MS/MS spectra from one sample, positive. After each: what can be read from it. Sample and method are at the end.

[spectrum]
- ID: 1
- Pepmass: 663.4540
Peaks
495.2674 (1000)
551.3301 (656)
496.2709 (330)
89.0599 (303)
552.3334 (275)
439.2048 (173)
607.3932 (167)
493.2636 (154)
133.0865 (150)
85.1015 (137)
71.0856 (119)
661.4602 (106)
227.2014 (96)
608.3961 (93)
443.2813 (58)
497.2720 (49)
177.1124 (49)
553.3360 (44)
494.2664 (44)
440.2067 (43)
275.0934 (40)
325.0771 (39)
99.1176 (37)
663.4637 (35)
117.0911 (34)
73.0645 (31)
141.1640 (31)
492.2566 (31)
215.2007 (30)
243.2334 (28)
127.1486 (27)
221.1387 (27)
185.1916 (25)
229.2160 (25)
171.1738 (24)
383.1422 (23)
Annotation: [M+H]+ of C42H63O4P, probably Tris(2,4-di-tert-butylphenyl)phosphate, CC(C)(C)c1ccc(OP(=O)(Oc2ccc(C(C)(C)C)cc2C(C)(C)C)Oc2ccc(C(C)(C)C)cc2C(C)(C)C)c(C(C)(C)C)c1. Likely class: Organic phosphoric acids and derivatives. RT 36.7 min.
Candidates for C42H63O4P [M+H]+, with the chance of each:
  0.79 Tris(2,4-di-tert-butylphenyl)phosphate, CC(C)(C)c1ccc(OP(=O)(Oc2ccc(C(C)(C)C)cc2C(C)(C)C)Oc2ccc(C(C)(C)C)cc2C(C)(C)C)c(C(C)(C)C)c1
  0.21 other
Peak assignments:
  m/z 607.3932 C38H56O4P+ (loss of C4H8)
  m/z 551.3301 C34H48O4P+
  m/z 495.2674 C30H40O4P+
  m/z 439.2048 C26H32O4P+
  m/z 85.1015 C6H13+
  m/z 71.0856 C5H11+

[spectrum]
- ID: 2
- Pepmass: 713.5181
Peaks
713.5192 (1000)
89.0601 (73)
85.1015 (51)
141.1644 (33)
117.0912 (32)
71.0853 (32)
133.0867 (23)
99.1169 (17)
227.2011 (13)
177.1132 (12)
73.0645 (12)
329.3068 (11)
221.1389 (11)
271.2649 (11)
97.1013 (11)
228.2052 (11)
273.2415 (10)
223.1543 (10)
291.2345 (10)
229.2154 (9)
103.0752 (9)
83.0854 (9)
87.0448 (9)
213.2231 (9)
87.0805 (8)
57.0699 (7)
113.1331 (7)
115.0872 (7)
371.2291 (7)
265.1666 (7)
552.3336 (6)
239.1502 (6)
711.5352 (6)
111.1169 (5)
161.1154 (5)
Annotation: Low-mass fragments fit 141.1644 C10H21+, 133.0867 C6H13O3+, 115.0872 C5H11N2O+, 113.1331 C8H17+, 111.1169 C8H15+, 99.1169 C7H15+, 97.1013 C7H13+, 89.0601 C4H9O2+, 87.0448 C4H7O2+, 85.1015 C6H13+, 83.0854 C6H11+, 71.0853 C5H11+, 57.0699 C4H9+. Commonly read as 133.0867 (polyethylene glycol unit), 89.0601 (polyethylene glycol unit), though other structures fit. Tentative formulas, best first: C40H73O10+ 0.41. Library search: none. RT 36.8 min.

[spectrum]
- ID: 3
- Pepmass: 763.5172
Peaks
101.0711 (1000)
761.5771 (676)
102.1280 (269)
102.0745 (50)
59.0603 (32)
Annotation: Low-mass fragments fit 102.1280 C6H16N+, 101.0711 C4H9N2O+. Formula: undetermined. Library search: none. RT 36.7 min.

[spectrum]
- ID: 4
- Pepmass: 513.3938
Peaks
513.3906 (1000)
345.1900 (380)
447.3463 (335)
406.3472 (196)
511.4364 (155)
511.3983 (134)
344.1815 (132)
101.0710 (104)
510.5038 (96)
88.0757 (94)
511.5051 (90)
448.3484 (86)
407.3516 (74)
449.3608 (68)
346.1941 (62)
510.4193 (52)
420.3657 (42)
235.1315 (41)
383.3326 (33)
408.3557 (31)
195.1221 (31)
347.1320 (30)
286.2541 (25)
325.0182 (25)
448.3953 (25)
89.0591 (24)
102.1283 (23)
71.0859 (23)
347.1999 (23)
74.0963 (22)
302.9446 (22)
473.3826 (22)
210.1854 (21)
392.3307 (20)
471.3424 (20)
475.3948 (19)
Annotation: Low-mass fragments fit 102.1283 C6H16N+, 101.0710 C4H9N2O+, 89.0591 C4H9O2+, 88.0757 C4H10NO+, 74.0963 C4H12N+, 71.0859 C5H11+. Formula: undetermined. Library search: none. RT 37.7 min.

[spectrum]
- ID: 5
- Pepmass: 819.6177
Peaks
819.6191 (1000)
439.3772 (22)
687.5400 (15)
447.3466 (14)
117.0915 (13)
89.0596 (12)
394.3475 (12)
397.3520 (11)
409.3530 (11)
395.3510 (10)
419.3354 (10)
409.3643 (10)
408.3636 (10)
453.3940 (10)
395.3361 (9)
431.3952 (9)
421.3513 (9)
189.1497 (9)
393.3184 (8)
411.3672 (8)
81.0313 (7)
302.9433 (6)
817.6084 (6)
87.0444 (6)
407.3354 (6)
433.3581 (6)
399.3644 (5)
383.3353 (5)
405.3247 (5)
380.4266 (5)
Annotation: Low-mass fragments fit 117.0915 C6H13O2+, 89.0596 C4H9O2+, 87.0444 C4H7O2+. Commonly read as 89.0596 (polyethylene glycol unit), though other structures fit. Formula: undetermined. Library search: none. RT 38.2 min.

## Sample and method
Instrument: maXis
Preparation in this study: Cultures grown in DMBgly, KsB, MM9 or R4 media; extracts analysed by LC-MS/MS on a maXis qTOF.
Sample metadata: run type: medium control; medium: R4
Data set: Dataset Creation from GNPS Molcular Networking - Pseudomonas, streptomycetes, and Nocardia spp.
